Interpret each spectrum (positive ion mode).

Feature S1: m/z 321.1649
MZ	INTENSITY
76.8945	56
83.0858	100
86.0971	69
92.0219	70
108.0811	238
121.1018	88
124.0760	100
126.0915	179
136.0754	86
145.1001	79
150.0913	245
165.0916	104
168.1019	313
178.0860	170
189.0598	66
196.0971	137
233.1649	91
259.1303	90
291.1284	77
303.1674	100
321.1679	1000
Small ions: 165.0916 C10H13O2+, 150.0913 C9H12NO+, 126.0915 C7H12NO+, 124.0760 C7H10NO+, 121.1018 C9H13+, 108.0811 C7H10N+, 86.0971 C5H12N+, 83.0858 C6H11+. Tentative formulas, best first: C13H25N2O7+, score 0.17. Eluted at 3.3 min.

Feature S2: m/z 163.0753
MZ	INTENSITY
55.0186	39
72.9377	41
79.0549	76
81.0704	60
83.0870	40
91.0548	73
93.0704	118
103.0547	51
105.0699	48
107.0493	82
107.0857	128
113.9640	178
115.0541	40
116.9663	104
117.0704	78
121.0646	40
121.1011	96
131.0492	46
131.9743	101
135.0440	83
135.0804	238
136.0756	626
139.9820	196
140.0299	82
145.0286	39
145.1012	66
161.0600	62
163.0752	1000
Composition C10H11O2+; not identified further. Eluted at 3.3 min.

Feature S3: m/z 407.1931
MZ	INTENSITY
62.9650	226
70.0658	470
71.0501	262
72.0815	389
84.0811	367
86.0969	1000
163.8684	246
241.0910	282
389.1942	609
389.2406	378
Small ions: 86.0969 C5H12N+, 84.0811 C5H10N+, 70.0658 C4H8N+. Eluted at 3.3 min.

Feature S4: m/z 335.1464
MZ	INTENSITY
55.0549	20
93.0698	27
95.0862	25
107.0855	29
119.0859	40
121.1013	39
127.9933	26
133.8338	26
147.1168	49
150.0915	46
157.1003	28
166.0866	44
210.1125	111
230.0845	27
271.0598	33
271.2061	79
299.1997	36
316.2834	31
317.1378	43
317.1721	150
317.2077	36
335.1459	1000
Tentative composition C16H24NaO6+. This ion alone may not settle the call. Eluted at 3.3 min.

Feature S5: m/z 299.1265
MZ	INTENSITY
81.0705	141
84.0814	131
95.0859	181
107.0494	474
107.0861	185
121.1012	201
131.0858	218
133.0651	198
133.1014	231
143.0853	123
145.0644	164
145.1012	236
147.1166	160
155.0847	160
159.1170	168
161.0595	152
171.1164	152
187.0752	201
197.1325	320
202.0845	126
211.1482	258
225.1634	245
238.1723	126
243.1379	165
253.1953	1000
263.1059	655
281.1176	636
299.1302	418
Losses from the precursor: H2O to 281.1176, 2 H2O to 263.1059. Small ions: 159.1170 C12H15+, 147.1166 C11H15+, 145.1012 C11H13+, 143.0853 C11H11+, 133.1014 C10H13+, 131.0858 C10H11+, 121.1012 C9H13+, 107.0861 C8H11+, 107.0494 C7H7O+, 95.0859 C7H11+, 84.0814 C5H10N+, 81.0705 C6H9+. Eluted at 3.3 min.

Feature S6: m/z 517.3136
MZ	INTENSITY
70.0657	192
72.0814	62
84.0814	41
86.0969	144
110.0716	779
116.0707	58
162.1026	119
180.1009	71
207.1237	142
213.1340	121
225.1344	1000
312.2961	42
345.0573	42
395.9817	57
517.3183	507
Small ions: 162.1026 C9H12N3+, 116.0707 C5H10NO2+, 110.0716 C5H8N3+, 86.0969 C5H12N+, 72.0814 C4H10N+, 70.0657 C4H8N+. Eluted at 3.3 min.

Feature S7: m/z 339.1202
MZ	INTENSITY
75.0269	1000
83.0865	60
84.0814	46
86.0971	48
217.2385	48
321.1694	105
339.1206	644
Composition C18H20NaO5+; not identified further. This ion alone may not settle the call. Eluted at 3.3 min.

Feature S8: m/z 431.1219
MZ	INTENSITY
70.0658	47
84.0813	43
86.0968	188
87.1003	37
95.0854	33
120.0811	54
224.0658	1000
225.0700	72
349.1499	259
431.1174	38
Small ions: 120.0811 C8H10N+, 86.0968 C5H12N+. Eluted at 3.3 min.

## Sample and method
Source: Rattus norvegicus
MS platform: Q Exactive
This injection: method: C18 reverse phase, positive mode, Q Exactive; material: feces; treatment: prebiotic diet (GOS and polydextrose); strain: Sprague Dawley; extract: methanol-water methanol-water (1:1); latitude and longitude as deposited: 42.06 N, 87.67 W; time: time point 2
Data set: ONR Primary - Stool and Plasma
Tags: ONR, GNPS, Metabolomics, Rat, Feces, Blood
